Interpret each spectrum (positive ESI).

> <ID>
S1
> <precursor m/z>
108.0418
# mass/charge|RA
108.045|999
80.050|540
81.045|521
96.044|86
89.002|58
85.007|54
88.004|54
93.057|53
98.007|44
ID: Formula: undetermined. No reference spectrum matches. It comes off at 0.4 min.

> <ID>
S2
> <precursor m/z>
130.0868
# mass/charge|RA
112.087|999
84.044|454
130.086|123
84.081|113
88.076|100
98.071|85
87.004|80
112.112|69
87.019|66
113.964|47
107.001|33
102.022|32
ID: Ion C6H12NO2+, likely [M+H]+ of C6H11NO2; structure open. It comes off at 0.4 min.

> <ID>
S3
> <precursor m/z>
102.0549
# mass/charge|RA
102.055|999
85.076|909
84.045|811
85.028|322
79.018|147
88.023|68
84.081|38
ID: Ion C4H8NO2+, likely [M+H]+ of C4H7NO2; structure open. Confidence 0.92. It comes off at 0.4 min.
Peaks: 102.055 precursor; 85.028 C4H5O2+ (NH3 lost); 84.045 C4H6NO+ (H2O lost)
Possible structures (probability): 4-aminobut-2-enoic acid, NCC=CC(=O)O as [M+H]+, p=0.04; .gamma.-Amino-.beta.-hydroxybutyric acid, NCC(O)CC(=O)O as [M+H-H2O]+, p=0.04; 2-aminocyclopropane-1-carboxylic acid, NC1CC1C(=O)O as [M+H]+, p=0.04; not listed, p=0.88

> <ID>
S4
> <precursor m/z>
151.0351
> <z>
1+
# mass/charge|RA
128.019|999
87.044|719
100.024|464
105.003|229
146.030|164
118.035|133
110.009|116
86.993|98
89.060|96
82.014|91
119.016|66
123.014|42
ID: Likely magnesium adduct ion: MgC5H7N2O2+. This scan alone may not settle the call. Confidence 0.77. It comes off at 0.4 min.

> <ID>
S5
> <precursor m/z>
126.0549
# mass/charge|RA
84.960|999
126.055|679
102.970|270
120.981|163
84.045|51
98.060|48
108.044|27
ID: The ion is C6H8NO2+. Much of the strong signal is not assigned to this ion. It comes off at 0.4 min.

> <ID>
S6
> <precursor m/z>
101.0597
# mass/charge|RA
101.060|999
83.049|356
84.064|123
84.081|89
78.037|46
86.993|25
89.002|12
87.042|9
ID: Mass differences fit H2O to 83.049. Formula: undetermined. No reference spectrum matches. It comes off at 0.4 min.

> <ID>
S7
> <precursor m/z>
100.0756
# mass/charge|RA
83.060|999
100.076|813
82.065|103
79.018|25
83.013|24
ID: The ion is C5H10NO+. It comes off at 0.4 min.

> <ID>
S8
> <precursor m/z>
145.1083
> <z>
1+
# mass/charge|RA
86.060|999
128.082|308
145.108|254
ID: Likely 4-guanidinobutanamide, NC(=O)CCCN=C(N)N (C5H12N4O, [M+H]+). Likely class: Carboxylic acids and derivatives. Confidence 0.86. It comes off at 0.3 min.
Peaks: 145.108 precursor; 128.082 C5H10N3O+ (NH3 lost); 86.060 C4H8NO+ from *CCCC(N)=O
Possible structures for C5H12N4O [M+H]+ (probability): 4-guanidinobutanamide, NC(=O)CCCN=C(N)N, p=0.86; 4-(hydrazinylmethylideneamino)butanamide, NN=CNCCCC(N)=O, p=0.04; not listed, p=0.10

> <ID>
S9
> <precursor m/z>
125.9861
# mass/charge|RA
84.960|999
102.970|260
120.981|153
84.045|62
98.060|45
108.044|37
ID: Likely calcium adduct ion: CaC3H4NO2+. Confidence 0.65. It comes off at 0.4 min.

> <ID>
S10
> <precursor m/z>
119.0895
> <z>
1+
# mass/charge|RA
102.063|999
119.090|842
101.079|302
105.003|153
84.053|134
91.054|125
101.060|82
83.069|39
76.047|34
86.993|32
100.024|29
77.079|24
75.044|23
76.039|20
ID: The ion is C5H12NO2+. The selected precursor is its M+1 isotope peak. It comes off at 0.4 min.

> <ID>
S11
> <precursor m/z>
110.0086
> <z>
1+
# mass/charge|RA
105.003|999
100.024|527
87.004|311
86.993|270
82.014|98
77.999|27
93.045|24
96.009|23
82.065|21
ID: Likely magnesium adduct ion: MgC3H4NO2+. Confidence 0.96. It comes off at 0.3 min.

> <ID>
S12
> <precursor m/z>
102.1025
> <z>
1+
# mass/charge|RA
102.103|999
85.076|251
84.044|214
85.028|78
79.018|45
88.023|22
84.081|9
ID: Ion C4H12N3+, likely [M+H]+ of C4H11N3; structure open. It comes off at 0.4 min.

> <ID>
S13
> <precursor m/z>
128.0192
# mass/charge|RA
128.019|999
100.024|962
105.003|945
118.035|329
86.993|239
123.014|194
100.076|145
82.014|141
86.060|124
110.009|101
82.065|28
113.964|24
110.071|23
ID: Likely magnesium adduct ion: MgC3H6NO3+. Confidence 0.80. It comes off at 0.3 min.

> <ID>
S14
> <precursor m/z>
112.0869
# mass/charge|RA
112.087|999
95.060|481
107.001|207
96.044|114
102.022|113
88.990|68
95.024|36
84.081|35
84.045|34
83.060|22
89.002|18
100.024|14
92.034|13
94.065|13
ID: Likely Histamine, NCCc1c[nH]cn1 (C5H9N3, [M+H]+). It comes off at 0.4 min.

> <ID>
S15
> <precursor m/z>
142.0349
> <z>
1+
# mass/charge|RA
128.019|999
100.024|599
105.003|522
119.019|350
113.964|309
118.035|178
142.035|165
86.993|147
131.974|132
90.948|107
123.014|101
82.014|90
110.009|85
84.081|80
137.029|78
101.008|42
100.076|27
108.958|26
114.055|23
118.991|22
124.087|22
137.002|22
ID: Likely magnesium adduct ion: MgC4H8NO3+. Confidence 0.68. It comes off at 0.3 min.

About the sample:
Organism or sample type: Homo sapiens
Acquired on: Q Exactive
Study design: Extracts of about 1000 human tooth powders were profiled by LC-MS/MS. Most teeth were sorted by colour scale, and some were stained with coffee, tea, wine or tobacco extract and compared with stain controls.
Clinical group: no disease reported
Method: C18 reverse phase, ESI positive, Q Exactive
Extract: methanol-water (1:1)
Material: tooth powder
Dataset: phase2 1000 teeth
